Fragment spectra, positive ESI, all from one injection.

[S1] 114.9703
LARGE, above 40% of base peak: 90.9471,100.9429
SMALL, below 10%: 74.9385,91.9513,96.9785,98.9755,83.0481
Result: Likely inorganic or metal-containing ion. Estimated probability 0.80. Retention 0.6 min.

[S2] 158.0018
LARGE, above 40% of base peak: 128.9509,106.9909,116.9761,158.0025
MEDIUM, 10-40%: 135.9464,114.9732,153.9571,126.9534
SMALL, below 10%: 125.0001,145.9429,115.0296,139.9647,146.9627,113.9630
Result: Likely inorganic or metal-containing ion. A better scan would help confirm this. Estimated probability 0.66. Retention 0.6 min.

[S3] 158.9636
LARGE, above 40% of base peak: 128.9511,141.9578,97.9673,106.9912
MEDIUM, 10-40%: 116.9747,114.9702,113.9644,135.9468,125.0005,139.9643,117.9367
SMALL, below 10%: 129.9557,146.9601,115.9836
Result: Likely inorganic or metal-containing ion. Estimated probability 0.80. Retention 0.7 min.

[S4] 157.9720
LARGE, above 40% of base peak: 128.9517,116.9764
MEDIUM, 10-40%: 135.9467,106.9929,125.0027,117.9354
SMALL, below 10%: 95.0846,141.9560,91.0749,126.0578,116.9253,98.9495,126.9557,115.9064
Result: Formula: undetermined. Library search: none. Retention 0.8 min.

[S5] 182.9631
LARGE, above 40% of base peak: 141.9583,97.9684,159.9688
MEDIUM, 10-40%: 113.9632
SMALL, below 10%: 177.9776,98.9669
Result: Likely inorganic or metal-containing ion. Estimated probability 0.80. Retention 0.8 min.

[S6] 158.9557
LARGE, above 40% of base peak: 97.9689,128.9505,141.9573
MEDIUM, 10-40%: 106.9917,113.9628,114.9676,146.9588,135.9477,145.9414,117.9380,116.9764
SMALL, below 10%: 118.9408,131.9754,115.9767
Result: Likely inorganic or metal-containing ion. Estimated probability 0.80. Retention 0.9 min.

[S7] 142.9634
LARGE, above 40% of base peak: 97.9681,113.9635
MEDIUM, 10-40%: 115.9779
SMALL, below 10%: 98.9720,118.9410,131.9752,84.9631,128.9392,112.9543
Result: Likely inorganic or metal-containing ion. Estimated probability 0.80. Retention 0.9 min.

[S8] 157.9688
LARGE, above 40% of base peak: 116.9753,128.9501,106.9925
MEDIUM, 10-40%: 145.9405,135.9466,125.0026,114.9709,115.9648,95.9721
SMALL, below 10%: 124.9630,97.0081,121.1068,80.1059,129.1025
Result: Likely inorganic or metal-containing ion. Estimated probability 0.80. Retention 0.9 min.

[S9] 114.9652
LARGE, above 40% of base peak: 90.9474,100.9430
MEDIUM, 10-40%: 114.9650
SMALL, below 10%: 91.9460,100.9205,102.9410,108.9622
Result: Likely inorganic or metal-containing ion. Estimated probability 0.80. Retention 0.9 min.

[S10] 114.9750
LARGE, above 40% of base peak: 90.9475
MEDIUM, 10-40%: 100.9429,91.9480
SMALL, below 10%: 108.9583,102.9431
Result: Likely inorganic or metal-containing ion. Estimated probability 0.80. Retention 0.9 min.

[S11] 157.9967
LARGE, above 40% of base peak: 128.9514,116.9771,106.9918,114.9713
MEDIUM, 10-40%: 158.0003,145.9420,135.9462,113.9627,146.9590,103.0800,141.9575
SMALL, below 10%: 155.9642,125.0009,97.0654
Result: Likely inorganic or metal-containing ion. Estimated probability 0.80. Retention 1.1 min.

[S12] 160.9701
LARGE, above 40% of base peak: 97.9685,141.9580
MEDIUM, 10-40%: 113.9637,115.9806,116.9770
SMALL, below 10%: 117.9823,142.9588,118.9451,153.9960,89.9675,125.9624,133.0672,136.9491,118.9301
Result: Likely inorganic or metal-containing ion. Estimated probability 0.80. Retention 1.1 min.

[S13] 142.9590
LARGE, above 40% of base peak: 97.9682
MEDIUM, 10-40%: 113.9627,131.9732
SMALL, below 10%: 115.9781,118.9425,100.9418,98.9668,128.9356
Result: Likely inorganic or metal-containing ion. Estimated probability 0.80. Retention 1.3 min.

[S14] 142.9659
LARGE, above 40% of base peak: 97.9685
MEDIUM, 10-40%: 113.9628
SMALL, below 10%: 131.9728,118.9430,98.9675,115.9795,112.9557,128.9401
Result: Likely inorganic or metal-containing ion. Estimated probability 0.80. Retention 1.4 min.

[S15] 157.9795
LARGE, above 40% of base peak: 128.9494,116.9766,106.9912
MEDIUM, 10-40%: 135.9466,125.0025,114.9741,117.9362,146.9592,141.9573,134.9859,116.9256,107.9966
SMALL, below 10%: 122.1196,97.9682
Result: Likely inorganic or metal-containing ion. Estimated probability 0.80. Retention 1.4 min.

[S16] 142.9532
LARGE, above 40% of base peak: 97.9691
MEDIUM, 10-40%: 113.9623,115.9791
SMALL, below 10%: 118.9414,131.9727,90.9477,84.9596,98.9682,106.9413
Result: Likely inorganic or metal-containing ion. Estimated probability 0.80. Retention 1.5 min.

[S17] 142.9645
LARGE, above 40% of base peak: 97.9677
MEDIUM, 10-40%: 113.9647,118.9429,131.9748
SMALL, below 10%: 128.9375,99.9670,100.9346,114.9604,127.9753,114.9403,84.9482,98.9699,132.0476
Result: Likely inorganic or metal-containing ion. Estimated probability 0.80. Retention 1.5 min.

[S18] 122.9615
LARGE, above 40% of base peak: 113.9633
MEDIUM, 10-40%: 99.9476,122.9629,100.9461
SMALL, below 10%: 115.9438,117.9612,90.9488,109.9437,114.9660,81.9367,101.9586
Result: Likely inorganic or metal-containing ion. Estimated probability 0.80. Retention 1.9 min.

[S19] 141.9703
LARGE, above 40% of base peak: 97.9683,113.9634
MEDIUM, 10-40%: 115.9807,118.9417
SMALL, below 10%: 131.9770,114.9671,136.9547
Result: Likely inorganic or metal-containing ion. Estimated probability 0.80. Retention 2.2 min.

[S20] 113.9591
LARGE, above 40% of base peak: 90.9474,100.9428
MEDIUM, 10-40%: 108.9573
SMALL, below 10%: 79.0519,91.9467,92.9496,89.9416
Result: Likely inorganic or metal-containing ion. Estimated probability 0.80. Retention 2.3 min.

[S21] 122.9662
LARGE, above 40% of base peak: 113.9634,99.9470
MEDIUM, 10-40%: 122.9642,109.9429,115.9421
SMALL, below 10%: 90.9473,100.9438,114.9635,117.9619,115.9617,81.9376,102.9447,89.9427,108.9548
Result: Likely inorganic or metal-containing ion. Estimated probability 0.80. Retention 2.3 min.

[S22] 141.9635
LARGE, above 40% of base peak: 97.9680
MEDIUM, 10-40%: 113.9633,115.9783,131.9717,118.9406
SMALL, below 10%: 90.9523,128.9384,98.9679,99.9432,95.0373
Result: Likely inorganic or metal-containing ion. Estimated probability 0.80. Retention 2.3 min.

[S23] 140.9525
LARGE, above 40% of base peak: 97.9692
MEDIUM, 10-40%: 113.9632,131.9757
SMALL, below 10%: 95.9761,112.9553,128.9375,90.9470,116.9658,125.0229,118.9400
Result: Likely inorganic or metal-containing ion. Estimated probability 0.80. Retention 2.4 min.

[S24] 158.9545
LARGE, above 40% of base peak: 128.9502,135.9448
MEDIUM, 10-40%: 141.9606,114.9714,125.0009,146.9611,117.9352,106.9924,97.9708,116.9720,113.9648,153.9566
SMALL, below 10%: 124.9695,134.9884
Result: Likely inorganic or metal-containing ion. Estimated probability 0.80. Retention 2.4 min.

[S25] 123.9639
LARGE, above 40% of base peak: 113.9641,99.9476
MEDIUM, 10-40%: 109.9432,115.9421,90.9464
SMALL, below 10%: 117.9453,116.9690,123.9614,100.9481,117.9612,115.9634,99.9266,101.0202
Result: Likely inorganic or metal-containing ion. Estimated probability 0.80. Retention 2.4 min.

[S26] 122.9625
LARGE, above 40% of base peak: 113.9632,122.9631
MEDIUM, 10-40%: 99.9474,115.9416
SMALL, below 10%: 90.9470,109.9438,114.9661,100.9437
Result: Likely inorganic or metal-containing ion. Estimated probability 0.80. Retention 2.4 min.

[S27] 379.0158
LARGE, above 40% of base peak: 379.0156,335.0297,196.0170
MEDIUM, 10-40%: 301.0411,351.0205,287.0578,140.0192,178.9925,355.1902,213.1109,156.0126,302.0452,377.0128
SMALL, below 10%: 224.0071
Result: Precursor loses CO to 351.0205. Formula: undetermined. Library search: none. Retention 2.5 min.

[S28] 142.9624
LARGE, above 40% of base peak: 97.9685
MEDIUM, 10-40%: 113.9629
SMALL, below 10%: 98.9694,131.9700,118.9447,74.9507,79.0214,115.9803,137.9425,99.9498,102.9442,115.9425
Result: Likely inorganic or metal-containing ion. Estimated probability 0.80. Retention 2.7 min.

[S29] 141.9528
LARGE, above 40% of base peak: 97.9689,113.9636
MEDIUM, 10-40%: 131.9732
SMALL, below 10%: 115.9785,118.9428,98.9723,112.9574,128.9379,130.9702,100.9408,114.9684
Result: Likely inorganic or metal-containing ion. Estimated probability 0.80. Retention 2.7 min.

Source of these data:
Organism listed for the study: Homo sapiens
Mass spectrometer: maXis
Preparation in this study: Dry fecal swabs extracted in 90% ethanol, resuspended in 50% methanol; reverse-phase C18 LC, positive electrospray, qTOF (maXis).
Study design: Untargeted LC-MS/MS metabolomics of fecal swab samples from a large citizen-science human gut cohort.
Data set: AmericanGut3K dataset
MassIVE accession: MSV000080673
